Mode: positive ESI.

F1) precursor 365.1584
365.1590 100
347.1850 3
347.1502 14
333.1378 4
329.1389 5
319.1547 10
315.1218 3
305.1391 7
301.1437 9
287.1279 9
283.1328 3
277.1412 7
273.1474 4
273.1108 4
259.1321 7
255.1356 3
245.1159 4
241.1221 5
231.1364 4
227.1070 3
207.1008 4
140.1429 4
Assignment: C19H25O7+; most likely C19H24O7 as [M+H]+. No structure assigned. tR 5.3 min.

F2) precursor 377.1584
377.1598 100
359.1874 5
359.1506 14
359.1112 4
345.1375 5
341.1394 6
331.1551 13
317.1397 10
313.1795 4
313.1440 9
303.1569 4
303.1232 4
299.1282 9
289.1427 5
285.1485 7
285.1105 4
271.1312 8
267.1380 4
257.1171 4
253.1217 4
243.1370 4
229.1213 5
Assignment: Ion formula C20H25O7+; adduct and structure open. A better scan would help confirm this. tR 5.3 min.

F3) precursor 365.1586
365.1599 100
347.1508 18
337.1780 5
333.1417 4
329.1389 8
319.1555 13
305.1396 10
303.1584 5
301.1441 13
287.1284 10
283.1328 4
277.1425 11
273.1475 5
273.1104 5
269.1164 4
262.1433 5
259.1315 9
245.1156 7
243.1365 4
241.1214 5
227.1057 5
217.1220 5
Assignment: C19H25O7+; most likely C19H24O7 as [M+H]+. No structure assigned. tR 5.2 min.

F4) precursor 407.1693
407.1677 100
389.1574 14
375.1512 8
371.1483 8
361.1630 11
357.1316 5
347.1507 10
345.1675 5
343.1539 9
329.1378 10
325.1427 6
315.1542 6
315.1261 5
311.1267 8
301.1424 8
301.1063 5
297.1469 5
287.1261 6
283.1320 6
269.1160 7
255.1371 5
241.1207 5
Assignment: C21H27O8+; most likely C21H26O8 as [M+H]+. No structure assigned. Confidence 0.83. tR 5.2 min.
Peaks:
241.1207: C16H17O2+ (C5H10O6 lost)
255.1371: C17H19O2+ (C4H8O6 lost)
269.1160: C17H17O3+ (C4H10O5 lost)
283.1320: C18H19O3+ (C3H8O5 lost)
287.1261: C17H19O4+ (C4H8O4 lost)
297.1469: C19H21O3+ (C2H6O5 lost)
301.1063: C17H17O5+ (C4H10O3 lost)
301.1424: C18H21O4+ (C3H6O4 lost)
311.1267: C19H19O4+ (C2H8O4 lost)
325.1427: C20H21O4+ (CH6O4 lost)
329.1378: C19H21O5+ (C2H6O3 lost)
345.1675: C20H25O5+ (CH2O3 lost)
357.1316: C20H21O6+ (CH6O2 lost)
361.1630: C20H25O6+ (CH2O2 lost)
371.1483: C21H23O6+ (2 H2O lost)
389.1574: C21H25O7+ (H2O lost)
407.1677: C21H27O8+ (precursor)

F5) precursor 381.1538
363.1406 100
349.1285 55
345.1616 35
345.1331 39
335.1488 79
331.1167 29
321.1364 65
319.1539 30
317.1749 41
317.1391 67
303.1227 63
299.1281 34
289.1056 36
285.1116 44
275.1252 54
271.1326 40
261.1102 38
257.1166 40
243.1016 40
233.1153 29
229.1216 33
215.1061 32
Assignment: Neutral losses: 2 H2O to 345.1331, CH2O2 to 335.1488. tR 5.1 min.

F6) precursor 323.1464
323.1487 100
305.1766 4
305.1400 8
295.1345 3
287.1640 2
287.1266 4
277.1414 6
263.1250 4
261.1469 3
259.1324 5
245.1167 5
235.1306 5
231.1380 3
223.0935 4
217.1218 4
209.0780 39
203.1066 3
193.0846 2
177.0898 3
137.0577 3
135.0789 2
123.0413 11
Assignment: Neutral losses: CH2O2 to 277.1414, C2H4O2 to 263.1250. tR 5.4 min.

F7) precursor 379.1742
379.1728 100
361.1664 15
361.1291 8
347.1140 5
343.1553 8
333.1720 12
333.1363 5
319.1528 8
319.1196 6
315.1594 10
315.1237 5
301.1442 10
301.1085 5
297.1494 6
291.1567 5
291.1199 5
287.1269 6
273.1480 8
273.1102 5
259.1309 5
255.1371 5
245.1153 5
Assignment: Ion formula C20H27O7+; adduct and structure open. A better scan would help confirm this. tR 5.4 min.

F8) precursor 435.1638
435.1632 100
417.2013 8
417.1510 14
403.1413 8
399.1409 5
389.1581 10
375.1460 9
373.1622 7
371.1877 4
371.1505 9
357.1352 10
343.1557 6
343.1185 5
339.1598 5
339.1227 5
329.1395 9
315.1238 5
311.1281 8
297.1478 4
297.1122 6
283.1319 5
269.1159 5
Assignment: Ion formula C22H27O9+; adduct and structure open. A better scan would help confirm this. tR 5.1 min.

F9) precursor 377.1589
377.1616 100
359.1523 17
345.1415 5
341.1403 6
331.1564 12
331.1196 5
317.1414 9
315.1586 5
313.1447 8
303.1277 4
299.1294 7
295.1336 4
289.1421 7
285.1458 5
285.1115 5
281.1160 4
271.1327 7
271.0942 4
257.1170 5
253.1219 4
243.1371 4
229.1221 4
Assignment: No confident match or formula. tR 5.0 min.

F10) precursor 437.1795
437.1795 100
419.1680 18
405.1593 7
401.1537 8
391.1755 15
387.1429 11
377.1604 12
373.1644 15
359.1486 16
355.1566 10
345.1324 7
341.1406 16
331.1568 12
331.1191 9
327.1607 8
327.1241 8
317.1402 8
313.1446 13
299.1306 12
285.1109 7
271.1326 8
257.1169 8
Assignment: C22H29O9+; most likely C22H28O9 as [M+H]+. No structure assigned. tR 5.5 min.

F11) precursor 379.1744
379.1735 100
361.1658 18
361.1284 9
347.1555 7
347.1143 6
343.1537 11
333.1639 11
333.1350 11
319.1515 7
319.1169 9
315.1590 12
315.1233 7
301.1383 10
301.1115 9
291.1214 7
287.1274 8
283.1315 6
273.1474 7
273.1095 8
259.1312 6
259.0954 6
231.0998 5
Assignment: Tentative composition C20H27O7+. A better scan would help confirm this. tR 5.1 min.

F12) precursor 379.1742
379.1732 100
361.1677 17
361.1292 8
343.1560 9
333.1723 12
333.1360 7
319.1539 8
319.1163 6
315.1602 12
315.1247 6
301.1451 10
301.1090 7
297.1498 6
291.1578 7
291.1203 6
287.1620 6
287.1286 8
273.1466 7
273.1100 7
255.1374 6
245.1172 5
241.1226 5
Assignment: Tentative composition C20H27O7+. A better scan would help confirm this. tR 5.3 min.

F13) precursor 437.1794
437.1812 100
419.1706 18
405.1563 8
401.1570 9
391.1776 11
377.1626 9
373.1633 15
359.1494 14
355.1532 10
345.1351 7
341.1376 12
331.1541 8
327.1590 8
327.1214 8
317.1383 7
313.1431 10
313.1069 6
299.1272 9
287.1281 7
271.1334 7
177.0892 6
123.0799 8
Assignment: Tentative composition C22H29O9+. tR 5.4 min.

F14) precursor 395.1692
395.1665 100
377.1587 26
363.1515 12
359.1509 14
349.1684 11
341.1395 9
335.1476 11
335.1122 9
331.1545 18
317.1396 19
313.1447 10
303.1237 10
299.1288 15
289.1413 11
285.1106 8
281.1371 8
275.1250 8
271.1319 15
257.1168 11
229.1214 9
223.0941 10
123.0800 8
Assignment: C20H27O8+; most likely C20H26O8 as [M+H]+. No structure assigned. Confidence 0.89. tR 5.3 min.
Peaks:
123.0800: C8H11O+
229.1214: C15H17O2+ (C5H10O6 lost)
257.1168: C16H17O3+ (C4H10O5 lost)
271.1319: C17H19O3+ (C3H8O5 lost)
281.1371: C15H21O5+ (C5H6O3 lost)
285.1106: C17H17O4+ (C3H10O4 lost)
289.1413: C17H21O4+ (C3H6O4 lost)
335.1122: C17H19O7+ (C3H8O lost)
335.1476: C18H23O6+ (C2H4O2 lost)
377.1587: C20H25O7+ (H2O lost)
395.1665: C20H27O8+ (precursor)

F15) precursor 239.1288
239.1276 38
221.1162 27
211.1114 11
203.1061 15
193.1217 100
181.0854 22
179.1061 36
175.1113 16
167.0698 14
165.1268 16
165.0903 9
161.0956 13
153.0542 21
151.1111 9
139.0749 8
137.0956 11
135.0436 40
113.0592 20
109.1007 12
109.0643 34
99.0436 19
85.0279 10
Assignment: Low-mass fragments fit 167.0698 C9H11O3+, 165.1268 C11H17O+, 165.0903 C10H13O2+, 153.0542 C8H9O3+, 151.1111 C10H15O+, 139.0749 C8H11O2+, 137.0956 C9H13O+, 113.0592 C6H9O2+, 109.1007 C8H13+, 109.0643 C7H9O+, 99.0436 C5H7O2+, 85.0279 C4H5O2+. tR 5.1 min.

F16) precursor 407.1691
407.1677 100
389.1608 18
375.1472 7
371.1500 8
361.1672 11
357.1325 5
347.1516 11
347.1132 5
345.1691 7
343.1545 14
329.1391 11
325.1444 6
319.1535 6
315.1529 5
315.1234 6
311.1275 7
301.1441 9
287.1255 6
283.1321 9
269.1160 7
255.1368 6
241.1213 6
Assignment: Ion formula C21H27O8+; adduct and structure open. A better scan would help confirm this. tR 5.5 min.

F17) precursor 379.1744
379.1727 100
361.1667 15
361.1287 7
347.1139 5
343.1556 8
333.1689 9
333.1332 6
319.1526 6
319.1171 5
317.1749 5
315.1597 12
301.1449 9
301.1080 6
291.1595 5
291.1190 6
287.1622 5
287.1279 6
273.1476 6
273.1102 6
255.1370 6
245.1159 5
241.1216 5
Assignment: C20H27O7+; most likely C20H26O7 as [M+H]+. No structure assigned. tR 5.4 min.

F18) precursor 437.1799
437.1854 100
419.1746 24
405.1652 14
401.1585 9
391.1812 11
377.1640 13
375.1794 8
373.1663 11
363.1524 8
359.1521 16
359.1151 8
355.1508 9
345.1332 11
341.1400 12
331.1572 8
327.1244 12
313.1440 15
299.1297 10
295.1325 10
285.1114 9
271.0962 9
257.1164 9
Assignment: Neutral losses: 2 H2O to 401.1585, C6H12O6 to 257.1164. tR 5.1 min.

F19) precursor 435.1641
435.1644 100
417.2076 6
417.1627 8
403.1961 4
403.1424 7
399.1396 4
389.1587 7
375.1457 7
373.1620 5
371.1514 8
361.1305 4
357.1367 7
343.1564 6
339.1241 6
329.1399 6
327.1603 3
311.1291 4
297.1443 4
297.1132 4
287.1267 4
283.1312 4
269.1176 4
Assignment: Tentative composition C22H27O9+. tR 5.0 min.

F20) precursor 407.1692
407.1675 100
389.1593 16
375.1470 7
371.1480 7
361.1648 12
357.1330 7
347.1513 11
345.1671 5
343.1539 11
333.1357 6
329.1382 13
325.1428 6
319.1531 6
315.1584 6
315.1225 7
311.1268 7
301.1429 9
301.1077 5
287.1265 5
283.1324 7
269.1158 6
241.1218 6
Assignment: C21H27O8+; most likely C21H26O8 as [M+H]+. No structure assigned. tR 5.4 min.

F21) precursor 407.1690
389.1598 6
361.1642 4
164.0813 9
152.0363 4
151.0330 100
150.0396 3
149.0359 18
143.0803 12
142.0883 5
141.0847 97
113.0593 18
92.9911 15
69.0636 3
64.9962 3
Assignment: Tentative composition C21H27O8+. Some main peaks are unassigned, so the spectrum may be mixed. tR 5.1 min.

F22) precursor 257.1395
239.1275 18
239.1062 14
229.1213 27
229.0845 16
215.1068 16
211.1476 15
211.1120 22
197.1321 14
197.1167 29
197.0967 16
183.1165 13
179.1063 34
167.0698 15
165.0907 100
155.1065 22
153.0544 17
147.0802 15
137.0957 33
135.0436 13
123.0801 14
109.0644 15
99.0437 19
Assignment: Neutral losses: H2O to 239.1275. Low-mass fragments fit 167.0698 C9H11O3+, 165.0907 C10H13O2+, 155.1065 C9H15O2+, 153.0544 C8H9O3+, 137.0957 C9H13O+, 123.0801 C8H11O+, 109.0644 C7H9O+, 99.0437 C5H7O2+. tR 5.1 min.

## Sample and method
Source given for the study: environmental samples
Instrument: Q Exactive
Run details: material: deep seawater dissolved organic matter; setting: GOSHIP cruise, Pacific, deep water (>500 m)
Data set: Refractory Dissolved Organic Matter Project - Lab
Tags: dissolved organic matter
